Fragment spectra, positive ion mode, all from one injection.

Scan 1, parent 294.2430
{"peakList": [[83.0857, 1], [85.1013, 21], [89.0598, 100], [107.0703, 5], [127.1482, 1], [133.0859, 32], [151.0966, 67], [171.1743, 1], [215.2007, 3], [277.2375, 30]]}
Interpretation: Best ion formula, uncertain: C18H32NO2+. This scan alone may not settle the call. RT 9.9 min.

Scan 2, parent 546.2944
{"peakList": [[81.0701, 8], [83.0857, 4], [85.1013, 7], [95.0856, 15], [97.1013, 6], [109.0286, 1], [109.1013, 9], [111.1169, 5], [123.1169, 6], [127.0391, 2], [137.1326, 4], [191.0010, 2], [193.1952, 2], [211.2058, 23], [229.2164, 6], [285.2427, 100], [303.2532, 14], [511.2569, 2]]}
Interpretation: A weak lead: SQMG 14:0, C23H44O11S, [M+NH4]+. Confidence 0.67. RT 10.0 min.
Peak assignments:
81.0701 C6H9+
85.1013 C6H13+
95.0856 C7H11+
97.1013 C7H13+
109.1013 C8H13+
111.1169 C8H15+
123.1169 C9H15+
211.2058 C14H27O+
229.2164 C14H29O2+
285.2427 C17H33O3+
303.2532 C17H35O4+

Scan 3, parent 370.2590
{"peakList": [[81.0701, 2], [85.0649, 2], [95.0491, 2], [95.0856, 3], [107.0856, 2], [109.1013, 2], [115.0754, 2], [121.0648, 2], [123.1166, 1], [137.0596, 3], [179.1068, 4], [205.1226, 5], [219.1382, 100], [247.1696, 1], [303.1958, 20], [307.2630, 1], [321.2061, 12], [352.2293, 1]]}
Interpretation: Best ion formula, uncertain: C20H36NO5+. This scan alone may not settle the call. Much of the strong signal is not assigned to this ion. RT 10.0 min.

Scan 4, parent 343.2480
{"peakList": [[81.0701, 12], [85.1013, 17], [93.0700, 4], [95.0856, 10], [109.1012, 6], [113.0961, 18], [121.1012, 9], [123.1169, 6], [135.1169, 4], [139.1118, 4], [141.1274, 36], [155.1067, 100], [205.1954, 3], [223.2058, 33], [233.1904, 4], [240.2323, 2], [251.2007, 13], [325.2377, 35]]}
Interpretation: A weak lead: MG 16:2;O, C19H34O5, [M+H]+. Confidence 0.56. RT 9.7 min.
Peak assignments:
81.0701 C6H9+
85.1013 C6H13+
95.0856 C7H11+
109.1012 C8H13+
113.0961 C7H13O+
121.1012 C9H13+
123.1169 C9H15+
135.1169 C10H15+
139.1118 C9H15O+
141.1274 C9H17O+
155.1067 C9H15O2+ (C10H20O3 lost)
223.2058 C15H27O+ (C4H8O4 lost)
251.2007 C16H27O2+ (C3H8O3 lost)
325.2377 C19H33O4+ (H2O lost)

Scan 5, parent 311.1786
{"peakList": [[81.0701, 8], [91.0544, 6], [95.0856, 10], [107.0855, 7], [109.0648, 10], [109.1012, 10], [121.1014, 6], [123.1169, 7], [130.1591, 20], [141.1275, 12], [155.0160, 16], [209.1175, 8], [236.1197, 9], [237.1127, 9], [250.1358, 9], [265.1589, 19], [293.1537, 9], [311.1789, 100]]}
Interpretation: [M+H]+ of C16H26N2O2S; a weak lead is N,N-dibutyl-N'-(4-methylphenyl)sulfonylmethanimidamide, CCCCN(C=NS(=O)(=O)c1ccc(C)cc1)CCCC or something close to it. Likely class: Benzene and substituted derivatives. This scan alone may not settle the call. Confidence 0.50. RT 10.1 min.
Peak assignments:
81.0701 C6H9+
91.0544 C7H7+
95.0856 C7H11+
107.0855 C8H11+
109.0648 C7H9O+
109.1012 C8H13+
121.1014 C9H13+ (C7H14N2O2S lost)
123.1169 C9H15+ (C7H12N2O2S lost)
130.1591 C8H20N+ (C8H7NO2S lost)
141.1275 C9H17O+ (C7H10N2OS lost)
155.0160 C7H7O2S+ (C9H20N2 lost)
311.1789 C16H27N2O2S+ precursor
Ranked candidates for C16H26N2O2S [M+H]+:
N,N-dibutyl-N'-(4-methylphenyl)sulfonylmethanimidamide, CCCCN(C=NS(=O)(=O)c1ccc(C)cc1)CCCC 0.33
other 0.67

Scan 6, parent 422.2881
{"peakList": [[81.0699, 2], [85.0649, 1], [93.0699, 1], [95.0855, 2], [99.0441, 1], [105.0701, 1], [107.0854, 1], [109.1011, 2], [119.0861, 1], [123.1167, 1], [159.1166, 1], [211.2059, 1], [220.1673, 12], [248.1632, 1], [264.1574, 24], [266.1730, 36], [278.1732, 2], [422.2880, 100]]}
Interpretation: Best ion formula, uncertain: C22H41NNaO5+. Another ion of the same compound would help confirm this. Confidence 0.71. RT 10.1 min.
Peak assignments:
81.0699 C6H9+
95.0855 C7H11+
109.1011 C8H13+
211.2059 C14H27O+
220.1673 C12H23NNaO+
264.1574 C13H23NNaO3+ (C9H18O2 lost)
266.1730 C13H25NNaO3+ (C9H16O2 lost)
278.1732 C14H25NNaO3+ (C8H16O2 lost)
422.2880 C22H41NNaO5+ precursor

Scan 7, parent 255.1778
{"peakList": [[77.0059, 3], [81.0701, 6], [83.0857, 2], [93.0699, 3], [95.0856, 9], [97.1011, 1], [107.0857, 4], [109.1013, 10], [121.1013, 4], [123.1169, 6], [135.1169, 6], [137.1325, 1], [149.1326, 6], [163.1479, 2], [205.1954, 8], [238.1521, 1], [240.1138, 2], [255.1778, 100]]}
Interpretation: Best ion formula, uncertain: C15H27OS+. Confidence 0.76. RT 9.9 min.
Peak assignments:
77.0059 C2H5OS+ (C13H22 lost)
81.0701 C6H9+ (C9H18OS lost)
83.0857 C6H11+ (C9H16OS lost)
93.0699 C7H9+ (C8H18OS lost)
95.0856 C7H11+ (C8H16OS lost)
97.1011 C7H13+ (C8H14OS lost)
107.0857 C8H11+ (C7H16OS lost)
109.1013 C8H13+ (C7H14OS lost)
121.1013 C9H13+ (C6H14OS lost)
123.1169 C9H15+ (C6H12OS lost)
135.1169 C10H15+ (C5H12OS lost)
137.1325 C10H17+ (C5H10OS lost)
149.1326 C11H17+ (C4H10OS lost)
163.1479 C12H19+ (C3H8OS lost)
205.1954 C15H25+ (H2OS lost)
255.1778 C15H27OS+ precursor

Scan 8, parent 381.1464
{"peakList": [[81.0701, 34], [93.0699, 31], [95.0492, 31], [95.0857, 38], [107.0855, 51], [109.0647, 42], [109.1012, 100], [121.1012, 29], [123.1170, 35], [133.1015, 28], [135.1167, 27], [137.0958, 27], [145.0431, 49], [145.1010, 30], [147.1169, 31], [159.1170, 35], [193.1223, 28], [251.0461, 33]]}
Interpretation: Small ions: 159.1170 C12H15+, 147.1169 C11H15+, 145.1010 C11H13+, 137.0958 C9H13O+, 135.1167 C10H15+, 133.1015 C10H13+, 123.1170 C9H15+, 121.1012 C9H13+, 109.1012 C8H13+, 109.0647 C7H9O+, 107.0855 C8H11+, 95.0857 C7H11+, 95.0492 C6H7O+, 93.0699 C7H9+, 81.0701 C6H9+. RT 9.8 min.

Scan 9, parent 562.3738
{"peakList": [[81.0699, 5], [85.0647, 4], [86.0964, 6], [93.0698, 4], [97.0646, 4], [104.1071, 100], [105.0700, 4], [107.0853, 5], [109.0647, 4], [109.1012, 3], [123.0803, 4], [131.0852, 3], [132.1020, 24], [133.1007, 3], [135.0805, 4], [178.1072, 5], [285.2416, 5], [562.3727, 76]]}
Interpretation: [M+H]+ of C32H51NO7; a weak lead is LDGCC 22:6, CCC=CCC=CCC=CCC=CCC=CCC=CCCC(=O)OCC(O)COC(OCC[N+](C)(C)C)C(=O)[O-] or something close to it. Confidence 0.63. RT 9.7 min.
Peak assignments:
81.0699 C6H9+
85.0647 C5H9O+
86.0964 C5H12N+
104.1071 C5H14NO+
105.0700 C8H9+
107.0853 C8H11+
132.1020 C6H14NO2+
178.1072 C7H16NO4+
285.2416 C17H33O3+
562.3727 C32H52NO7+ precursor
Ranked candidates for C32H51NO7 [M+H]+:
LDGCC 22:6, CCC=CCC=CCC=CCC=CCC=CCC=CCCC(=O)OCC(O)COC(OCC[N+](C)(C)C)C(=O)[O-] 0.63
CCC=CCC=CCC=CCC=CCC=CCC=CCCC(=O)OC(CO)COC(OCC[N+](C)(C)C)C(=O)[O-] (in silico) 0.03
other 0.34

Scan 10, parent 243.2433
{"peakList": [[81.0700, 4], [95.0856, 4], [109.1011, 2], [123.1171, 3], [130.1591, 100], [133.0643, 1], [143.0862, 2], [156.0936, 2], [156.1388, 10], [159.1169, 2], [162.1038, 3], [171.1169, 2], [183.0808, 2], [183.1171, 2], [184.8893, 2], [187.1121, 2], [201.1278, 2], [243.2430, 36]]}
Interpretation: Best ion formula, uncertain: C14H31N2O+. Another ion of the same compound would help confirm this. Confidence 0.52. RT 10.2 min.
Peak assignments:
81.0700 C6H9+ (C8H22N2O lost)
130.1591 C8H20N+ (C6H11NO lost)
156.1388 C9H18NO+ (C5H13N lost)
243.2430 C14H31N2O+ precursor

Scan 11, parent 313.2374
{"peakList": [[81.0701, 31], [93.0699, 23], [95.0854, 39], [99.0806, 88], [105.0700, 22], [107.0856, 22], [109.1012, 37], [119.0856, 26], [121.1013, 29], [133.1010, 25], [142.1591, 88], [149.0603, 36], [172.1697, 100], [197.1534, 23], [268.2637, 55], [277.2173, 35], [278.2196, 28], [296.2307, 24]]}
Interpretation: Best ion formula, uncertain: C18H33O4+. Confidence 0.78. RT 10.0 min.
Peak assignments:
81.0701 C6H9+
93.0699 C7H9+
95.0854 C7H11+
99.0806 C6H11O+
105.0700 C8H9+
107.0856 C8H11+
109.1012 C8H13+
119.0856 C9H11+ (C9H22O4 lost)
121.1013 C9H13+ (C9H20O4 lost)
133.1010 C10H13+ (C8H20O4 lost)
149.0603 C9H9O2+ (C9H24O2 lost)
197.1534 C12H21O2+ (C6H12O2 lost)
277.2173 C18H29O2+ (2 H2O lost)

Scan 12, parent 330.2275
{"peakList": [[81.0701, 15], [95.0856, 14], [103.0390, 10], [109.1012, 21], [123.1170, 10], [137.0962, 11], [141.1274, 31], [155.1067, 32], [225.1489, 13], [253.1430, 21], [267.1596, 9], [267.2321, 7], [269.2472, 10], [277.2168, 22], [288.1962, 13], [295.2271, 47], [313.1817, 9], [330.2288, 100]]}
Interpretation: Ion C17H32NO5+, likely [M+NH4]+ of C17H28O5; structure open. Confidence 0.86. RT 9.9 min.
Peak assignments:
81.0701 C6H9+
95.0856 C7H11+
103.0390 C4H7O3+
109.1012 C8H13+
123.1170 C9H15+
137.0962 C9H13O+ (C8H19NO4 lost)
141.1274 C9H17O+ (C8H15NO4 lost)
155.1067 C9H15O2+ (C8H17NO3 lost)
225.1489 C13H21O3+ (C4H11NO2 lost)
253.1430 C14H21O4+ (C3H11NO lost)
267.1596 C15H23O4+ (C2H9NO lost)
330.2288 C17H32NO5+ precursor

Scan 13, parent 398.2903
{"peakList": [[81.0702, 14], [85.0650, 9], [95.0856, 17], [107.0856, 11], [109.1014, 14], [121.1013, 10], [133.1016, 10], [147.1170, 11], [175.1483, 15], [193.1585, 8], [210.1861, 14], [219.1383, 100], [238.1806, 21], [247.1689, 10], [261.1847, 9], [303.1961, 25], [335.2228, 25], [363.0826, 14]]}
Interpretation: Best ion formula, uncertain: C22H40NO5+. Confidence 0.54. RT 10.0 min.
Peak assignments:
81.0702 C6H9+
85.0650 C5H9O+
95.0856 C7H11+
107.0856 C8H11+
109.1014 C8H13+
121.1013 C9H13+
133.1016 C10H13+
147.1170 C11H15+
175.1483 C13H19+
193.1585 C13H21O+
210.1861 C13H24NO+ (C9H16O4 lost)
238.1806 C14H24NO2+ (C8H16O3 lost)
303.1961 C19H27O3+ (C3H13NO2 lost)
335.2228 C20H31O4+ (C2H9NO lost)

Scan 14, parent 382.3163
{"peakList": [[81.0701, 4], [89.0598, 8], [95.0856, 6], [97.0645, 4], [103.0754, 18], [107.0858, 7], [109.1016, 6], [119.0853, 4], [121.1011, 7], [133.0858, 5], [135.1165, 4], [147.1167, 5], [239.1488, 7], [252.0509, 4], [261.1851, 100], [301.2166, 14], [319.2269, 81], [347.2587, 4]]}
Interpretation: Ion formula C19H44NO6+; adduct and structure open. This scan alone may not settle the call. Much of the strong signal is not assigned to this ion. RT 9.7 min.

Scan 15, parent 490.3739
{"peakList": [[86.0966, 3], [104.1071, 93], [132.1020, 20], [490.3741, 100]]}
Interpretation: Likely LDGCC 16:0, CCCCCCCCCCCCCCCC(=O)OCC(O)COC(OCC[N+](C)(C)C)C(=O)[O-] or a close isomer (C26H51NO7, [M+H]+). Confidence 0.84. RT 10.0 min.
Peak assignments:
104.1071 C5H14NO+
132.1020 C6H14NO2+
490.3741 C26H52NO7+ precursor
Ranked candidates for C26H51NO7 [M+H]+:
LDGCC 16:0, CCCCCCCCCCCCCCCC(=O)OCC(O)COC(OCC[N+](C)(C)C)C(=O)[O-] 0.84
other 0.16

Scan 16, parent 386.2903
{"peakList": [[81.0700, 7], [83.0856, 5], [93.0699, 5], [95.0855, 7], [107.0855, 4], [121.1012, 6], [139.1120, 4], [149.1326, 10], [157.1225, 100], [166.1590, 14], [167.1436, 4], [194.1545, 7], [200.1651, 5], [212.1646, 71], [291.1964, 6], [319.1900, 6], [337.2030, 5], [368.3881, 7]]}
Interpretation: Best ion formula, uncertain: C21H40NO5+. Confidence 0.85. RT 10.1 min.
Peak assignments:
81.0700 C6H9+
83.0856 C6H11+
93.0699 C7H9+
95.0855 C7H11+
107.0855 C8H11+
121.1012 C9H13+
139.1120 C9H15O+
149.1326 C11H17+
157.1225 C9H17O2+
166.1590 C11H20N+
167.1436 C11H19O+
194.1545 C12H20NO+ (C9H20O4 lost)
200.1651 C11H22NO2+ (C10H18O3 lost)
212.1646 C12H22NO2+ (C9H18O3 lost)
291.1964 C18H27O3+ (C3H13NO2 lost)

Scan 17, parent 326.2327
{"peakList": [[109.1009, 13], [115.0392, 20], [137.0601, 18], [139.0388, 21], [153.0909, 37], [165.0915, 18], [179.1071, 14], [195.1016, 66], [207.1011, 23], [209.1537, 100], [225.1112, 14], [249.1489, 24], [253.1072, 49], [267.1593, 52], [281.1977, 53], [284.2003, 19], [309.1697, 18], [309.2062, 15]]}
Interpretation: Ion C18H32NO4+, likely [M+NH4]+ of C18H28O4; structure open. Confidence 0.87. RT 10.2 min.
Peak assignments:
109.1009 C8H13+
115.0392 C5H7O3+
137.0601 C8H9O2+ (C10H23NO2 lost)
139.0388 C7H7O3+ (C11H25NO lost)
153.0909 C9H13O2+ (C9H19NO2 lost)
165.0915 C10H13O2+ (C8H19NO2 lost)
179.1071 C11H15O2+ (C7H17NO2 lost)
195.1016 C11H15O3+ (C7H17NO lost)
209.1537 C13H21O2+ (C5H11NO2 lost)
249.1489 C15H21O3+ (C3H11NO lost)
267.1593 C15H23O4+ (C3H9N lost)
309.2062 C18H29O4+ (NH3 lost)

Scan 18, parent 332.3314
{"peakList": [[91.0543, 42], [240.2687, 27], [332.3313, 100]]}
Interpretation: Benzyl-dimethyl-tetradecylammonium, CCCCCCCCCCCCCC[N+](C)(C)Cc1ccccc1 or a close isomer (C23H42N, [M]+). Likely class: Benzene and substituted derivatives. Confidence 0.97. RT 10.1 min.
Peak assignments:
91.0543 C7H7+
240.2687 C16H34N+ (C7H8 lost)
332.3313 C23H42N+ precursor
Ranked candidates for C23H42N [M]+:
Benzyl-dimethyl-tetradecylammonium, CCCCCCCCCCCCCC[N+](C)(C)Cc1ccccc1 0.97
other 0.03

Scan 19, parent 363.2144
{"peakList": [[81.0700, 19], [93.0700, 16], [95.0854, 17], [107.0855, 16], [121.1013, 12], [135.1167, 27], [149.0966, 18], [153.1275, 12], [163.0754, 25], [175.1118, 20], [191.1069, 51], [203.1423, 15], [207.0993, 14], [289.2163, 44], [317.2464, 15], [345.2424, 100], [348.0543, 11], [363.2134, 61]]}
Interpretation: Best ion formula, uncertain: C19H32NaO5+. Another ion of the same compound would help confirm this. Confidence 0.90. RT 10.1 min.
Peak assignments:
81.0700 C6H9+
93.0700 C7H9+
95.0854 C7H11+
107.0855 C8H11+
121.1013 C9H13+
135.1167 C10H15+
149.0966 C10H13O+
153.1275 C10H17O+
163.0754 C10H11O2+
175.1118 C12H15O+ (C7H17NaO4 lost)
191.1069 C12H15O2+ (C7H17NaO3 lost)
203.1423 C14H19O+ (C5H13NaO4 lost)
207.0993 C10H16NaO3+ (C9H16O2 lost)
289.2163 C19H29O2+ (H3NaO3 lost)
363.2134 C19H32NaO5+ precursor

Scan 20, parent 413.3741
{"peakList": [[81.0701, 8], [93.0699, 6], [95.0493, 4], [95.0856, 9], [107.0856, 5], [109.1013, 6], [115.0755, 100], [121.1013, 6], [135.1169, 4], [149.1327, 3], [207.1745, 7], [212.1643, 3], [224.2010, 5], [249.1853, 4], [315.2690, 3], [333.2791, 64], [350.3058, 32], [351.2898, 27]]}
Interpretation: Best ion formula, uncertain: C24H49N2O3+. Another ion of the same compound would help confirm this. Confidence 0.67. RT 10.1 min.
Peak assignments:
81.0701 C6H9+
93.0699 C7H9+
95.0856 C7H11+
107.0856 C8H11+
109.1013 C8H13+
115.0755 C6H11O2+
121.1013 C9H13+
207.1745 C14H23O+
224.2010 C14H26NO+ (C10H23NO2 lost)
350.3058 C22H40NO2+ (C2H9NO lost)

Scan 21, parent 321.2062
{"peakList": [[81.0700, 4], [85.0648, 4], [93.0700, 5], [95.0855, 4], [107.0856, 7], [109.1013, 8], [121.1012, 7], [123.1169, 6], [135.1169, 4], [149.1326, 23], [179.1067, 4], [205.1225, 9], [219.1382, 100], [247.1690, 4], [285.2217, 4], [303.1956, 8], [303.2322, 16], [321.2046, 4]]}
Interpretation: Best ion formula, uncertain: C19H29O4+. This scan alone may not settle the call. Confidence 0.87. RT 10.2 min.
Peak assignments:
85.0648 C5H9O+
93.0700 C7H9+
95.0855 C7H11+
107.0856 C8H11+
109.1013 C8H13+
121.1012 C9H13+
123.1169 C9H15+ (C10H14O4 lost)
149.1326 C11H17+ (C8H12O4 lost)
205.1225 C13H17O2+ (C6H12O2 lost)
219.1382 C14H19O2+ (C5H10O2 lost)
303.1956 C19H27O3+ (H2O lost)
321.2046 C19H29O4+ precursor

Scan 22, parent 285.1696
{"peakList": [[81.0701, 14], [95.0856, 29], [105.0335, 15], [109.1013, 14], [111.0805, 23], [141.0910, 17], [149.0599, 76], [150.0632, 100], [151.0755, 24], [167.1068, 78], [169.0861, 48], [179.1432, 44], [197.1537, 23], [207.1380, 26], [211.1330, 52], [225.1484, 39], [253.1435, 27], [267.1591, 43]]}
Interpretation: Ion C15H25O5+, likely [M+H]+ of C15H24O5; structure open. Confidence 0.76. RT 9.9 min.
Peak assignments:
81.0701 C6H9+
95.0856 C7H11+ (C8H14O5 lost)
105.0335 C7H5O+ (C8H20O4 lost)
109.1013 C8H13+ (C7H12O5 lost)
111.0805 C7H11O+ (C8H14O4 lost)
141.0910 C8H13O2+ (C7H12O3 lost)
149.0599 C9H9O2+ (C6H16O3 lost)
151.0755 C9H11O2+ (C6H14O3 lost)
167.1068 C10H15O2+ (C5H10O3 lost)
169.0861 C9H13O3+ (C6H12O2 lost)
179.1432 C12H19O+ (C3H6O4 lost)
197.1537 C12H21O2+ (C3H4O3 lost)
207.1380 C13H19O2+ (C2H6O3 lost)
211.1330 C12H19O3+ (C3H6O2 lost)
225.1484 C13H21O3+ (C2H4O2 lost)
253.1435 C14H21O4+ (CH4O lost)
267.1591 C15H23O4+ (H2O lost)

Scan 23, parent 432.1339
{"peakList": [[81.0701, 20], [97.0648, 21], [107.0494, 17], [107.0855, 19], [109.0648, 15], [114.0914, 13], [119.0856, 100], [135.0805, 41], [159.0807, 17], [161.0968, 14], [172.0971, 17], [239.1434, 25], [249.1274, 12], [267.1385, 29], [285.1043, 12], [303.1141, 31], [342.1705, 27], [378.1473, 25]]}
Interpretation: Small ions: 172.0971 C8H14NO3+, 135.0805 C9H11O+, 119.0856 C9H11+, 114.0914 C6H12NO+, 109.0648 C7H9O+, 107.0855 C8H11+, 107.0494 C7H7O+, 97.0648 C6H9O+, 81.0701 C6H9+. RT 9.7 min.

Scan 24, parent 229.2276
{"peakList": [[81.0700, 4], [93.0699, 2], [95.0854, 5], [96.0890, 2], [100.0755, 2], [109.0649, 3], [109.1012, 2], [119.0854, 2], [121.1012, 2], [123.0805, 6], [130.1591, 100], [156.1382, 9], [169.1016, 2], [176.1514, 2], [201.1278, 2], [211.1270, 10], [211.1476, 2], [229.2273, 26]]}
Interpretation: Ion C13H29N2O+, likely [M+H]+ of C13H28N2O; structure open. This scan alone may not settle the call. Confidence 0.91. RT 9.9 min.
Peak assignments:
81.0700 C6H9+ (C7H20N2O lost)
95.0854 C7H11+ (C6H18N2O lost)
123.0805 C8H11O+ (C5H18N2 lost)
130.1591 C8H20N+ (C5H9NO lost)
156.1382 C9H18NO+ (C4H11N lost)
229.2273 C13H29N2O+ precursor
Ranked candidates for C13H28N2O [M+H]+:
1,1,3-tributylurea, CCCCNC(=O)N(CCCC)CCCC 0.20
other 0.80

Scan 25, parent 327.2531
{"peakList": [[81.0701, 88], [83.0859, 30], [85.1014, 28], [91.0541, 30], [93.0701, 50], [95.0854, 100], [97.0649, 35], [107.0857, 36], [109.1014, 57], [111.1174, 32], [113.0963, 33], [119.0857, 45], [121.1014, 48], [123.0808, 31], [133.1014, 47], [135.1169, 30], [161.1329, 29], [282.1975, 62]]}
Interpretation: Ion C19H35O4+, likely [M+H]+ of C19H34O4; structure open. Confidence 0.88. RT 9.9 min.
Peak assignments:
81.0701 C6H9+
83.0859 C6H11+
85.1014 C6H13+
91.0541 C7H7+
93.0701 C7H9+
95.0854 C7H11+
97.0649 C6H9O+
107.0857 C8H11+
109.1014 C8H13+
111.1174 C8H15+
113.0963 C7H13O+
119.0857 C9H11+
121.1014 C9H13+
123.0808 C8H11O+
133.1014 C10H13+ (C9H22O4 lost)
135.1169 C10H15+ (C9H20O4 lost)
161.1329 C12H17+ (C7H18O4 lost)

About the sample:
Source given for the study: Ocean Environmental Samples
MS platform: Q Exactive
Sample: method: Q Exactive LC-MS
Project: 220420 PlumesBlooms EnvMetabOrbi
